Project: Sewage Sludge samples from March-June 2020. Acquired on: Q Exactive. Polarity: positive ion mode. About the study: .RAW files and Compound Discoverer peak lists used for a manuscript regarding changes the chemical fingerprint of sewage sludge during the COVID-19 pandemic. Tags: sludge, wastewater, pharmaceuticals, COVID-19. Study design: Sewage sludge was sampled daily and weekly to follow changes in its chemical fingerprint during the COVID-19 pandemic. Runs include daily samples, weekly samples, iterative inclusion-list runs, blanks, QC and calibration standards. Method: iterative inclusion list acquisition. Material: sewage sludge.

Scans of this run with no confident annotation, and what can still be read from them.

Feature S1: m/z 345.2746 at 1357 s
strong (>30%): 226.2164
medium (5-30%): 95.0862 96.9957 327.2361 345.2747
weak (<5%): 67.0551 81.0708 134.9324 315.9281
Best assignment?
Tentative composition C18H37N2O4+. Confidence 0.59.
Assigned peaks: 345.2747 C18H37N2O4+ precursor; 226.2164 C14H28NO+ (loss of C4H9NO3); 95.0862 C7H11+; 81.0708 C6H9+
Candidates for C18H36N2O4 [M+H]+, with the chance of each: CCCCCCCCCCCC(=O)NCCN(CCO)CC(=O)O, p=0.38; none of these, p=0.62

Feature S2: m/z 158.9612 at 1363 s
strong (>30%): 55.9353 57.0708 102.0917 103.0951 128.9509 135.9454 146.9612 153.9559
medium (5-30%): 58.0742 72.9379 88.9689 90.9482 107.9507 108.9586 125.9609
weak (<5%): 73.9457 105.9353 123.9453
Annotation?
Likely inorganic or metal-containing ion. Confidence 0.80.

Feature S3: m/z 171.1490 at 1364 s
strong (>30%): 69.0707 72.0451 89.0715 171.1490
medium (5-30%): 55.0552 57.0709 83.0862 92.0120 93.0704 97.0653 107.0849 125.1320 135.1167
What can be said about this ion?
Tentatively 3-Cyclohexyl-1,1-dimethylurea, CN(C)C(=O)NC1CCCCC1 (C9H18N2O, [M+H]+). Confidence 0.60.
Assigned peaks: 171.1490 C9H19N2O+ precursor; 107.0849 C8H11+ (loss of CH8N2O); 97.0653 C6H9O+ (loss of C3H10N2); 93.0704 C7H9+ (loss of C2H10N2O); 89.0715 C3H9N2O+ (loss of C6H10); 83.0862 C6H11+ (loss of C3H8N2O); 72.0451 C3H6NO+ (loss of C6H13N); 69.0707 C5H9+ (loss of C4H10N2O); 57.0709 C4H9+ (loss of C5H10N2O); 55.0552 C4H7+ (loss of C5H12N2O)
Candidates for C9H18N2O [M+H]+, with the chance of each: 3-Cyclohexyl-1,1-dimethylurea, CN(C)C(=O)NC1CCCCC1, p=0.60; none of these, p=0.40
